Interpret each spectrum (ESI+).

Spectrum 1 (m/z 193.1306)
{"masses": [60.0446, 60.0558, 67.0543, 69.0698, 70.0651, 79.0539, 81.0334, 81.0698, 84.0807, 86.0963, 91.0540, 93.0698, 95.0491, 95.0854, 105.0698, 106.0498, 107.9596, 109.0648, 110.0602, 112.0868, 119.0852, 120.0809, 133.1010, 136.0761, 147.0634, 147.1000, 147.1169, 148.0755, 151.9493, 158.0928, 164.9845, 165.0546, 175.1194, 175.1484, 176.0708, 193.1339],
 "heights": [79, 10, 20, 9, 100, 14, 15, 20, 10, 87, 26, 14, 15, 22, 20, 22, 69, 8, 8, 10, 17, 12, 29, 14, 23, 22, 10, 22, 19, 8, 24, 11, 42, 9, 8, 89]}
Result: Precursor loses H2O to 175.1194. Small ions: 106.0498 C3H8NO3+, 95.0854 C7H11+, 86.0963 C5H12N+, 84.0807 C5H10N+, 81.0698 C6H9+, 70.0651 C4H8N+, 69.0698 C5H9+, 67.0543 C5H7+, 60.0446 C2H6NO+. No confident formula. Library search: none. RT 0.5 min.

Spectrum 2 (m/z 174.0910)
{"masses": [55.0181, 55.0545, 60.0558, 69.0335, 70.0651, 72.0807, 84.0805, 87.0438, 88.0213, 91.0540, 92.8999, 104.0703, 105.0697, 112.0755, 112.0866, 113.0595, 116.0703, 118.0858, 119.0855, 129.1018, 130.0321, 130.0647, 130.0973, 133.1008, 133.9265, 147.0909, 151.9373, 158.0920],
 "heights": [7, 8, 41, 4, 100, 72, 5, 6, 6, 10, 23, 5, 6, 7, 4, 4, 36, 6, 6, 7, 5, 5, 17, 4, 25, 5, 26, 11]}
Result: Tentative composition C11H12NO+. Another ion of the same compound would help confirm this. RT 0.7 min.

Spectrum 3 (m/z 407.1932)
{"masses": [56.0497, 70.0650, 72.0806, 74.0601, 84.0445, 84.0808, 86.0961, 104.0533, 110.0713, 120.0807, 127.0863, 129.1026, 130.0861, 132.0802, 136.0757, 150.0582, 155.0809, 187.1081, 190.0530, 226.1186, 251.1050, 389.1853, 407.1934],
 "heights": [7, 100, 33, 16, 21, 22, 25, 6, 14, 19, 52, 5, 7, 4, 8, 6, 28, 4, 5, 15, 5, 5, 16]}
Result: Small ions: 155.0809 C7H11N2O2+, 136.0757 C8H10NO+, 130.0861 C6H12NO2+, 127.0863 C6H11N2O+, 120.0807 C8H10N+, 110.0713 C5H8N3+, 86.0961 C5H12N+, 84.0808 C5H10N+, 84.0445 C4H6NO+, 74.0601 C3H8NO+, 72.0806 C4H10N+, 70.0650 C4H8N+, 56.0497 C3H6N+. No confident formula. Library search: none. RT 1.4 min.

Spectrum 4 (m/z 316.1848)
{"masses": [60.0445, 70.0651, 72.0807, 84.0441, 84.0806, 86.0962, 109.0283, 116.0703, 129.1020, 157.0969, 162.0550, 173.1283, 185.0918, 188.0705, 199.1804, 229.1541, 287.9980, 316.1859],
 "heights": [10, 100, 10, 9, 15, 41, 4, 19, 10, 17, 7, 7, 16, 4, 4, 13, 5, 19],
 "ion": ["C2H6NO+", "C4H8N+", "C4H10N+", "C4H6NO+", "C5H10N+", "C5H12N+", "C6H5O2+", "C5H10NO2+", "C6H13N2O+ (loss of C8H13NO4)", "C7H13N2O2+ (loss of C7H13NO3)", "C9H8NO2+ (loss of C5H18N2O3)", "C8H17N2O2+ (loss of C6H9NO3)", "C8H13N2O3+ (loss of C6H13NO2)", "C11H10NO2+ (loss of C3H16N2O3)", "C11H23N2O+ (loss of C3H3NO4)", "C11H21N2O3+ (loss of C3H5NO2)", "", "precursor"]}
Result: Tentatively Ser-Pro-Ile, CCC(C)C(NC(=O)C1CCCN1C(=O)C(N)CO)C(=O)O or a related isomer (C14H25N3O5, [M+H]+). (p = 0.53). RT 1.5 min.
Candidates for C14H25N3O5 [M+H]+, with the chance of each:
Ser-Pro-Ile, CCC(C)C(NC(=O)C1CCCN1C(=O)C(N)CO)C(=O)O 0.53
Ser-Pro-Leu, CC(C)CC(NC(=O)C1CCCN1C(=O)C(N)CO)C(=O)O 0.10
something else 0.37

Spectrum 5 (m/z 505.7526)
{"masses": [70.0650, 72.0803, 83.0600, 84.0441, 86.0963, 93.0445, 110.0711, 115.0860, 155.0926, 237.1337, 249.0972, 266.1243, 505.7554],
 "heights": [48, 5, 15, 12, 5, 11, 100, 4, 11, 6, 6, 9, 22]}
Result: Small ions: 155.0926 C6H11N4O+, 110.0711 C5H8N3+, 93.0445 C5H5N2+, 84.0441 C4H6NO+, 83.0600 C4H7N2+, 70.0650 C4H8N+. No confident formula. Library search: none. RT 1.6 min.

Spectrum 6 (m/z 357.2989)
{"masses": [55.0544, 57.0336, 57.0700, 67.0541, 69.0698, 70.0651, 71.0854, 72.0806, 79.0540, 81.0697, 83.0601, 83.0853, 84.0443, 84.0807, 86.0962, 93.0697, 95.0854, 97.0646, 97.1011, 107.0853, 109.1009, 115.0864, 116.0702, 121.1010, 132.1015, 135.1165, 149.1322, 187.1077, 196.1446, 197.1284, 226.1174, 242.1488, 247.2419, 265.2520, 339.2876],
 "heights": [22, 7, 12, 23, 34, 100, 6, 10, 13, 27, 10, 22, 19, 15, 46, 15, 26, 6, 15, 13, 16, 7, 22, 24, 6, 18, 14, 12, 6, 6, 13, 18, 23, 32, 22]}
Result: Precursor loses H2O to 339.2876. Small ions: 149.1322 C11H17+, 135.1165 C10H15+, 132.1015 C6H14NO2+, 121.1010 C9H13+, 116.0702 C5H10NO2+, 115.0864 C5H11N2O+, 109.1009 C8H13+, 107.0853 C8H11+, 97.1011 C7H13+, 97.0646 C6H9O+, 95.0854 C7H11+, 93.0697 C7H9+, 86.0962 C5H12N+, 84.0807 C5H10N+, 84.0443 C4H6NO+, 83.0853 C6H11+, 83.0601 C4H7N2+, 81.0697 C6H9+, 79.0540 C6H7+, 72.0806 C4H10N+, 71.0854 C5H11+, 70.0651 C4H8N+, 69.0698 C5H9+, 67.0541 C5H7+, 57.0700 C4H9+, 57.0336 C3H5O+, 55.0544 C4H7+. No confident formula. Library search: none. RT 1.6 min.

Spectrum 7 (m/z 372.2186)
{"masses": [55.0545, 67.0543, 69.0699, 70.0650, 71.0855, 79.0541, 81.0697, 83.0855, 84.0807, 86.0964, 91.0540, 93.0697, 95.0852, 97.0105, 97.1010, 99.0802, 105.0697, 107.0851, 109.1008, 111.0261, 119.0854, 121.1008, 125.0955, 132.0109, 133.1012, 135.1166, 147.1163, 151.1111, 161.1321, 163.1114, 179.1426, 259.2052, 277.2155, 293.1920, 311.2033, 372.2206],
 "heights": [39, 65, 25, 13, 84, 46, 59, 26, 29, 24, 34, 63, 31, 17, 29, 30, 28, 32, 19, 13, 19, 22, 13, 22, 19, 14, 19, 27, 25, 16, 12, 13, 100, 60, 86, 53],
 "ion": ["C4H7+", "C5H7+", "C5H9+", "C4H8N+", "C5H11+", "C6H7+", "C6H9+", "C6H11+", "C5H10N+", "C5H12N+", "C7H7+", "C7H9+", "C7H11+", "C5H5S+", "C7H13+", "C6H11O+", "C8H9+", "C8H11+", "C8H13+", "C6H7S+", "C9H11+", "C9H13+", "C8H13O+", "C4H6NO2S+", "C10H13+", "C10H15+", "C11H15+", "C10H15O+", "C12H17+", "C11H15O+", "C12H19O+ (loss of C7H15NO3S)", "C18H27O+ (loss of CH7NO3S)", "C18H29O2+ (loss of CH5NO2S)", "C18H29OS+ (loss of CH5NO3)", "C18H31O2S+ (loss of CH3NO2)", "precursor"]}
Result: Tentative composition C19H34NO4S+. Another ion of the same compound would help confirm this. (p = 0.51). RT 2.5 min.

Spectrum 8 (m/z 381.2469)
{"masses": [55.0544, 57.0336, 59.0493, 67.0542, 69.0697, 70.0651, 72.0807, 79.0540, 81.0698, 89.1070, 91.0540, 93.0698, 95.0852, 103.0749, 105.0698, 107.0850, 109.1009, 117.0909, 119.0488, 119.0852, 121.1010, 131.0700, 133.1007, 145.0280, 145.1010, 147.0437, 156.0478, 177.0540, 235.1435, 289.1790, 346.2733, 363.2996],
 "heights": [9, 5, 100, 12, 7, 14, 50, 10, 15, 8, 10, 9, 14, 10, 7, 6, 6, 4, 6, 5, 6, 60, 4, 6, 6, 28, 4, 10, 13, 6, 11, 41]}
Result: Small ions: 145.1010 C11H13+, 131.0700 C6H11O3+, 121.1010 C9H13+, 119.0852 C9H11+, 109.1009 C8H13+, 107.0850 C8H11+, 105.0698 C8H9+, 103.0749 C5H11O2+, 95.0852 C7H11+, 93.0698 C7H9+, 91.0540 C7H7+, 89.1070 C4H13N2+, 81.0698 C6H9+, 79.0540 C6H7+, 72.0807 C4H10N+, 70.0651 C4H8N+, 69.0697 C5H9+, 67.0542 C5H7+, 59.0493 C3H7O+, 55.0544 C4H7+. No confident formula. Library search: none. RT 2.6 min.

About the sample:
Organism: Mus musculus
Instrument: Q Exactive
Sample metadata: stomach position: middle; material: stomach tissue; time: 89 days; method: C8 reverse phase, positive ESI, Q Exactive Plus, ddMS2; health: Chagas disease (infected)
Study: Mice GIMap Stomach Positive
